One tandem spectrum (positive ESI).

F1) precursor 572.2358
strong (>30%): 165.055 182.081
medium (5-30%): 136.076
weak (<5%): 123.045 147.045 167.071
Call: Ion formula probably C26H38NO13+. A better scan would help confirm this. Confidence 0.83. Elutes at 1.9 min.
Assigned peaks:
  165.055 = C9H9O3+
  182.081 = C9H12NO3+

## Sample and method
Source: Petasites hybridus
MS platform: Orbitrap Fusion
Setting: botanical garden, adult live plants
Material: leaf
Title: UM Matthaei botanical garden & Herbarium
Keywords: Plant peptides
Repository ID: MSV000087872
